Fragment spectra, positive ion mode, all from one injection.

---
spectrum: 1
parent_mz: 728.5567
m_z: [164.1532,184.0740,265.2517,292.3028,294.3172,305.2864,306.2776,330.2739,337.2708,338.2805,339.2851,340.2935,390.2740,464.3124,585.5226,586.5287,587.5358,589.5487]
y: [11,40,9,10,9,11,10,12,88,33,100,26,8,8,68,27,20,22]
label: [null,null,"C18H33O+",null,"C20H40N+",null,"C20H36NO+",null,"C21H37O3+",null,null,null,"C20H41NO4P+","C23H47NO6P+","C39H69O3+ (C2H10NO4P lost)",null,"C39H71O3+ (C2H8NO4P lost)",null]
Call: Composition C41H79NO7P+; not identified further. Confidence 0.98. Elutes at 7.5 min.

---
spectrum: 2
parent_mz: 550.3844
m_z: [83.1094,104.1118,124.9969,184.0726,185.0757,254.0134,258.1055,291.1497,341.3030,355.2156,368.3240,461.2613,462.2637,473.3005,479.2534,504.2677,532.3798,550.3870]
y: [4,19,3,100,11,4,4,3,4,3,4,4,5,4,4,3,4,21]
label: [null,null,null,null,null,null,null,null,"C21H41O3+",null,null,null,null,null,null,null,null,"C28H57NO7P+ precursor"]
Call: Tentatively the lipid LPC 20:1 (C28H56NO7P, [M+H]+). Confidence 0.58. Elutes at 7.5 min.

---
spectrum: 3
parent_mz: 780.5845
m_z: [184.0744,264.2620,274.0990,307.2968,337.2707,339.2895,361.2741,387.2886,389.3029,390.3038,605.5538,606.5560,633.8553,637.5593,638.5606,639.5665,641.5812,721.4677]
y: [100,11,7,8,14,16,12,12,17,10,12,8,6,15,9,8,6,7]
label: [null,null,null,"C21H39O+","C21H37O3+","C21H39O3+","C23H37O3+","C25H39O3+","C25H41O3+",null,"C39H73O4+ (C6H10NO3P lost)",null,null,"C43H73O3+ (C2H10NO4P lost)","C39H77NO3P+ (C6H6O4 lost)","C43H75O3+ (C2H8NO4P lost)",null,null]
Call: Best ion formula, uncertain: C45H83NO7P+. Confidence 0.58. Elutes at 8.0 min.

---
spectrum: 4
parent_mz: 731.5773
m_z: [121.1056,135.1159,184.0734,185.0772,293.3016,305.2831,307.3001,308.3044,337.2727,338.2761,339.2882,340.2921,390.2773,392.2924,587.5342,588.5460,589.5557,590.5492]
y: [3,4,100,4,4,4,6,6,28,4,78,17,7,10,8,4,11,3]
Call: Composition C41H81NO7P+; not identified further. The selected precursor is its M+1 isotope peak. Confidence 0.92. Elutes at 7.6 min.

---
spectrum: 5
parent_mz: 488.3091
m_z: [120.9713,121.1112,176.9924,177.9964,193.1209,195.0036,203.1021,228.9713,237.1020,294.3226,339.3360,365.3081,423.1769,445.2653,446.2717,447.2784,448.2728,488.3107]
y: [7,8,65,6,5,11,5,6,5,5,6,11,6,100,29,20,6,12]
label: [null,null,"C3H7NaO5P+",null,null,null,null,null,null,null,null,null,null,"C21H43NaO6P+ (C2H5N lost)",null,null,null,"C23H48NNaO6P+ precursor"]
Call: Tentatively the lipid LPE O-18:1 (C23H48NO6P, [M+Na]+). Confidence 0.65. Elutes at 7.5 min.

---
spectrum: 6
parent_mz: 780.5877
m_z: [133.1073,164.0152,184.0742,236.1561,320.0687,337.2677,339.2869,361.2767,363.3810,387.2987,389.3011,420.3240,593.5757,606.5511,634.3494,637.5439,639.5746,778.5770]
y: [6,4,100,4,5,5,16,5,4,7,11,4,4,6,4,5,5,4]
label: [null,null,null,null,null,null,"C21H39O3+",null,null,"C22H44O3P+","C25H41O3+",null,null,null,null,null,"C43H75O3+ (C2H8NO4P lost)",null]
Call: Best ion formula, uncertain: C45H83NO7P+. Confidence 0.75. Elutes at 8.0 min.

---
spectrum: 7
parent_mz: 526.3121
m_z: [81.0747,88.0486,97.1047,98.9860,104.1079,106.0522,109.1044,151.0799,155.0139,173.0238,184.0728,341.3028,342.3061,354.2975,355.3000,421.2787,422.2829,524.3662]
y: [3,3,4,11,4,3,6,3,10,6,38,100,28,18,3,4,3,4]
label: [null,null,null,null,null,null,null,null,null,null,null,"C21H41O3+ (C3H8NO6P lost)",null,"C21H40NO3+ (C3H9O6P lost)",null,null,null,null]
Call: Tentatively the lipid LPS 18:0 (C24H48NO9P, [M+H]+). Confidence 0.56. Elutes at 7.5 min.

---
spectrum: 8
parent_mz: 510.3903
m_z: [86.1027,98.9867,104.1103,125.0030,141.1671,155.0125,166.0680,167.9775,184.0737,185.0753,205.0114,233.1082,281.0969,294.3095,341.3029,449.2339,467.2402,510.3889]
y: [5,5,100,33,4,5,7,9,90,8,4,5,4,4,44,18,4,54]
label: [null,null,null,null,null,null,null,null,null,null,null,null,null,null,"C21H41O3+ (C5H16NO3P lost)",null,null,"C26H57NO6P+ precursor"]
Call: Ion C26H57NO6P+, likely [M+H]+ of C26H56NO6P; structure open. This scan alone may not settle the call. Confidence 0.92. Elutes at 7.5 min.

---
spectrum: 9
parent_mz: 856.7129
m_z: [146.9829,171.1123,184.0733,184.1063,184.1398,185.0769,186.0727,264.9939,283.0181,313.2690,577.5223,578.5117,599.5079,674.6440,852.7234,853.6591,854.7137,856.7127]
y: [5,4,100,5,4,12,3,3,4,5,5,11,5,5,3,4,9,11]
label: ["C4H4O4P+",null,null,null,null,null,null,null,null,null,"C37H69O4+","C36H68NO4+",null,"C44H84NO3+ (C6H15O4P lost)",null,null,null,"C50H99NO7P+ precursor"]
Call: Tentatively the lipid PC O-42:2 (C50H98NO7P, [M+H]+). Confidence 0.55. Elutes at 8.1 min.

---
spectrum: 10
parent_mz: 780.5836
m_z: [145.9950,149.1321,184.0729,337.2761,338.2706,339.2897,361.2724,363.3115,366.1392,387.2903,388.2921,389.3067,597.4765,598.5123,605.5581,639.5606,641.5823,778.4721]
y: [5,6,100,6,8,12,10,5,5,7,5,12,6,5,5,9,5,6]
label: [null,"C11H17+",null,null,"C20H36NO3+","C21H39O3+","C23H37O3+",null,null,"C25H39O3+",null,null,null,null,"C36H78O4P+ (C9H5NO3 lost)",null,null,null]
Call: Best ion formula, uncertain: C45H83NO7P+. Confidence 0.58. Elutes at 8.1 min.

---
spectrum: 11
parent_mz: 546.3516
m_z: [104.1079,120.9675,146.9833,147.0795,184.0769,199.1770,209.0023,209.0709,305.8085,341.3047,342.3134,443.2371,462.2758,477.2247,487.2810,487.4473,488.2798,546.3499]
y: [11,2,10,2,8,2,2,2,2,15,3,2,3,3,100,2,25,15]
label: ["C5H14NO+",null,"C4H4O4P+",null,null,null,null,null,null,"C21H41O3+",null,null,null,null,"C23H45NaO7P+ (C3H9N lost)",null,null,"C26H54NNaO7P+ precursor"]
Call: Tentatively the lipid LPC 18:0 (C26H54NO7P, [M+Na]+). Confidence 0.52. Elutes at 7.4 min.

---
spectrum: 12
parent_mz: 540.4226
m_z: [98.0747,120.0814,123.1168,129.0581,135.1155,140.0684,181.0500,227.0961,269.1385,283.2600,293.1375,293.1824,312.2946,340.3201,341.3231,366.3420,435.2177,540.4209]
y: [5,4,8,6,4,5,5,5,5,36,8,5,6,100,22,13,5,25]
label: [null,"C8H10N+","C9H15+",null,"C10H15+",null,"C9H9O4+",null,"C14H21O5+","C18H35O2+","C16H21O5+",null,null,"C21H42NO2+",null,null,null,"C31H58NO6+ precursor"]
Call: Best ion formula, uncertain: C31H58NO6+. This scan alone may not settle the call. Confidence 0.84. Elutes at 8.1 min.

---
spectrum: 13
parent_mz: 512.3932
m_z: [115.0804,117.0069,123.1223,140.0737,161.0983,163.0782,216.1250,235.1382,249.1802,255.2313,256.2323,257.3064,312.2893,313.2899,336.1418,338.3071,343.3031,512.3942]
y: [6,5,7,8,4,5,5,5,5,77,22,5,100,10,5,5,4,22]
label: [null,null,null,null,null,null,null,null,null,"C16H31O2+",null,null,"C19H38NO2+",null,null,"C21H40NO2+ (C8H14O4 lost)",null,"C29H54NO6+ precursor"]
Call: Best ion formula, uncertain: C29H54NO6+. This scan alone may not settle the call. Confidence 0.79. Elutes at 7.4 min.

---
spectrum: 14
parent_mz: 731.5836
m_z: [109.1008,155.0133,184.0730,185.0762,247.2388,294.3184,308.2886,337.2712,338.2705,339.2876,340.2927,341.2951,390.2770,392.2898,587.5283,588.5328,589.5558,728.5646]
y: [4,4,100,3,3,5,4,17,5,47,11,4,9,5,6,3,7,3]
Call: Best ion formula, uncertain: C41H81NO7P+. The selected precursor is its M+1 isotope peak. Confidence 0.52. Elutes at 7.9 min.

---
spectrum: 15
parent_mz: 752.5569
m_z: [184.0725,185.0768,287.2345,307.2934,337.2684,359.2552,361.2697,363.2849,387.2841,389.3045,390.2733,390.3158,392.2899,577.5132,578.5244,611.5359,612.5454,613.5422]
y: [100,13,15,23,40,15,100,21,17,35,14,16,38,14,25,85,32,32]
label: [null,null,"C20H31O+",null,null,"C23H35O3+","C23H37O3+",null,null,"C25H41O3+","C20H41NO4P+",null,"C20H43NO4P+",null,null,"C41H71O3+ (C2H8NO4P lost)","C37H75NO3P+ (C6H4O4 lost)",null]
Call: Best ion formula, uncertain: C43H79NO7P+. Confidence 0.83. Elutes at 7.5 min.

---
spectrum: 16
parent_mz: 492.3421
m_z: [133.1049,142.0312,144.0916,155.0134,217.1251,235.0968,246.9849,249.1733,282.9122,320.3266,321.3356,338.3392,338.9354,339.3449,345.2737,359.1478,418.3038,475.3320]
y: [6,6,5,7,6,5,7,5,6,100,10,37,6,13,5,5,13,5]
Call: Composition C25H51NO6P+; not identified further. Elutes at 7.6 min.

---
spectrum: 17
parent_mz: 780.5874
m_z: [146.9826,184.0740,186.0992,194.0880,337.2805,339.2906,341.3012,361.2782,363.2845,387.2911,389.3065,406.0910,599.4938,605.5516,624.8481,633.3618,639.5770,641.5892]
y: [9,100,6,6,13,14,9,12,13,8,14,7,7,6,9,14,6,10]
label: ["C4H4O4P+",null,null,null,null,"C21H39O3+","C21H41O3+",null,null,null,null,null,null,"C39H73O4+ (C6H10NO3P lost)",null,null,null,"C43H77O3+ (C2H6NO4P lost)"]
Call: Best ion formula, uncertain: C45H83NO7P+. Elutes at 7.9 min.

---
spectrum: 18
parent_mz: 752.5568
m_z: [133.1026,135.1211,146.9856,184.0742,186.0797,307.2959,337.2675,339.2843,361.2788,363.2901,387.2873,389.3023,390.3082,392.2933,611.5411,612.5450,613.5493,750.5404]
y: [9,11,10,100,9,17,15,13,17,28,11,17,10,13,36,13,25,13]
label: [null,null,null,null,null,"C21H39O+",null,null,null,"C23H39O3+","C25H39O3+","C25H41O3+",null,null,"C41H71O3+ (C2H8NO4P lost)",null,null,null]
Call: Best ion formula, uncertain: C43H79NO7P+. Likely class: Glycerophospholipids. Confidence 0.82. Elutes at 8.5 min.

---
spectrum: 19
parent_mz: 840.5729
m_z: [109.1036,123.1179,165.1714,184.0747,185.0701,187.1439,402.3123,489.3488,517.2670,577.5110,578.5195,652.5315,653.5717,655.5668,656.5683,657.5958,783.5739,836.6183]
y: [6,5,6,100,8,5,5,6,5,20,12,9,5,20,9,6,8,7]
label: [null,"C9H15+",null,null,null,null,null,"C30H50O3P+",null,null,null,null,null,"C43H75O4+ (C3H8NO6P lost)",null,null,null,null]
Call: Likely the lipid PS 40:4 (C46H82NO10P, [M+H]+). Confidence 0.75. Elutes at 8.1 min.

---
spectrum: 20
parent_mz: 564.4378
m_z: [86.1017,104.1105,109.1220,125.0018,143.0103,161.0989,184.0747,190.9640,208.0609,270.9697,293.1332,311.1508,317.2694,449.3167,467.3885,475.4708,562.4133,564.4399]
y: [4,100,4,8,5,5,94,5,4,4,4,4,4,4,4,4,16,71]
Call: Best ion formula, uncertain: C30H63NO6P+. This scan alone may not settle the call. Elutes at 8.4 min.

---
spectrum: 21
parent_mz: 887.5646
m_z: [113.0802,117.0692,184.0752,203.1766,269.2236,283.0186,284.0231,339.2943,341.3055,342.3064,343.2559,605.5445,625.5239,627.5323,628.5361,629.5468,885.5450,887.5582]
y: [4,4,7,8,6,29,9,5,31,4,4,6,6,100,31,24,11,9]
label: [null,"C9H9+",null,null,"C20H29+","C8H12O9P+",null,null,"C21H41O3+",null,null,null,null,"C41H71O4+",null,"C41H73O4+",null,"C47H84O13P+ precursor"]
Call: Tentatively the lipid PI 38:4 (C47H83O13P, [M+H]+). This scan alone may not settle the call. Confidence 0.69. Elutes at 8.0 min.

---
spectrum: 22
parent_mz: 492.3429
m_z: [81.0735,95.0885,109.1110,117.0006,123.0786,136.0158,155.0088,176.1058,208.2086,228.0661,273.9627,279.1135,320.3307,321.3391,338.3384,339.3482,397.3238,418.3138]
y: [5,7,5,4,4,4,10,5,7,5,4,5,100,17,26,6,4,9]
label: [null,null,null,null,null,"C3H7NO3P+","C3H8O5P+","C11H14NO+",null,null,null,null,"C22H42N+ (C3H9O6P lost)",null,"C22H44NO+ (C3H7O5P lost)",null,null,null]
Call: Likely the lipid LPE O-20:2 (C25H50NO6P, [M+H]+). Confidence 0.82. Elutes at 7.7 min.

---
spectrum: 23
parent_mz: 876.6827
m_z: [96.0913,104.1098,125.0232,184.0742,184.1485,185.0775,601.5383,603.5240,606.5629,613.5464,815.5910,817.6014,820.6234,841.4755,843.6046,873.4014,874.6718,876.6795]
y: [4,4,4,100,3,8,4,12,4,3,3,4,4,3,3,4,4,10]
label: [null,null,null,null,null,null,null,null,"C42H72NO+",null,null,"C49H86O7P+ (C3H9N lost)",null,null,null,null,null,"C52H95NO7P+ precursor"]
Call: Likely the lipid PC O-44:6 (C52H94NO7P, [M+H]+). Confidence 0.75. Elutes at 8.3 min.

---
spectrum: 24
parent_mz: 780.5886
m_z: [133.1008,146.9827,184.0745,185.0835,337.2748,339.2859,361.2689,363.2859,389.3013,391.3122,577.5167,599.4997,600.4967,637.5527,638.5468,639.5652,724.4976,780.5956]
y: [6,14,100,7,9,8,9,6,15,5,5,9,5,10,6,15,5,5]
label: ["C10H13+","C4H4O4P+",null,null,"C21H37O3+","C21H39O3+",null,"C23H39O3+","C25H41O3+",null,"C37H69O4+","C39H67O4+ (C6H16NO3P lost)","C38H66NO4+ (C7H17O3P lost)",null,null,null,null,"C45H83NO7P+ precursor"]
Call: Best ion formula, uncertain: C45H83NO7P+. Confidence 0.80. Elutes at 8.6 min.

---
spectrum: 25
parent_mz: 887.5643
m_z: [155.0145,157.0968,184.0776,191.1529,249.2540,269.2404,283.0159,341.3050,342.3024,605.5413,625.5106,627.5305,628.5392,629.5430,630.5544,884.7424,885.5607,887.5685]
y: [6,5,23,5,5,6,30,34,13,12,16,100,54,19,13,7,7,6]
label: [null,null,null,null,null,null,"C15H8O4P+","C21H41O3+",null,null,null,null,null,null,null,null,null,"C47H84O13P+ precursor"]
Call: Likely the lipid PI 38:4 (C47H83O13P, [M+H]+). This scan alone may not settle the call. Confidence 0.79. Elutes at 8.5 min.

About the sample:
Species: Homo sapiens
MS platform: maXis
Preparation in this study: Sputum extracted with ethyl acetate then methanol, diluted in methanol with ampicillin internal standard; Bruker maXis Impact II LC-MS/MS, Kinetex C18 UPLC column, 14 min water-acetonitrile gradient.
Method: Bruker maXis Impact II, C18 reversed-phase LC-MS/MS
Extract: ethyl acetate and methanol
Clinical group: cystic fibrosis
Material: sputum
Study: Longitudinal CF Sputum Samples
